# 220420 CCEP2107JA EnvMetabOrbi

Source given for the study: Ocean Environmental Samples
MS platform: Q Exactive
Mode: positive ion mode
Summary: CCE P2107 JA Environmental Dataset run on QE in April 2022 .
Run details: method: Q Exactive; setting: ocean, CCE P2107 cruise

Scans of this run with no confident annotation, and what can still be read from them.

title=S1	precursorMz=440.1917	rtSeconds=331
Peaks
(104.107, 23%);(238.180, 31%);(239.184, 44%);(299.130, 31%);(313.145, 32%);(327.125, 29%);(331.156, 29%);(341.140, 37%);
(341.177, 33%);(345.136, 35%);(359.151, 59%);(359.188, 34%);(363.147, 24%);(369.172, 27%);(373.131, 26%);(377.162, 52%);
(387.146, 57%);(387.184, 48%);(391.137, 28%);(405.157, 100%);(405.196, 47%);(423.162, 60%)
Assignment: Composition C21H30NO9+; not identified further. This scan alone may not settle the call.

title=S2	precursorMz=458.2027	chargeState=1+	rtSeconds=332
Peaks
(117.055, 23%) "C5H9O3+";(133.086, 24%);(192.138, 66%) "C12H18NO+";(299.128, 27%) "C18H19O4+";(313.143, 24%) "C19H21O4+";(317.139, 30%) "C18H21O5+";(327.123, 26%) "C19H19O5+";(331.154, 30%) "C19H23O5+";
(345.133, 41%) "C19H21O6+";(359.148, 33%) "C20H23O6+ (CH9NO4 lost)";(363.144, 38%) "C19H23O7+ (C2H9NO3 lost)";(377.160, 52%) "C20H25O7+ (CH7NO3 lost)";(387.139, 26%);(390.264, 62%);(391.136, 34%);(395.173, 31%);
(405.154, 62%) "C21H25O8+ (2 H2O + NH3 lost)";(409.150, 31%) "C20H25O9+ (CH7NO lost)";(422.269, 100%);(423.163, 80%);(440.282, 89%);(441.178, 26%)
Assignment: Composition C21H32NO10+; not identified further. Confidence 0.99.

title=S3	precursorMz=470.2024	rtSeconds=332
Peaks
(95.049, 23%) "C6H7O+";(109.065, 21%) "C7H9O+";(241.123, 22%) "C16H17O2+";(311.128, 32%) "C19H19O4+";(329.138, 30%) "C19H21O5+";(343.155, 32%) "C20H23O5+";(357.133, 36%) "C20H21O6+";(361.165, 24%) "C20H25O6+";
(371.149, 46%) "C21H23O6+ (CH9NO4 lost)";(371.187, 26%);(375.144, 42%) "C20H23O7+ (C2H9NO3 lost)";(389.160, 56%) "C21H25O7+ (CH7NO3 lost)";(393.153, 23%);(399.136, 21%);(399.186, 30%);(403.135, 31%);
(407.171, 38%) "C21H27O8+ (CH5NO2 lost)";(417.147, 61%);(417.195, 36%);(421.150, 33%) "C21H25O9+ (CH7NO lost)";(435.162, 100%);(453.174, 49%)
Assignment: Likely formula C22H28O10 ([M+NH4]+, ion C22H32NO10+). Confidence 0.94.
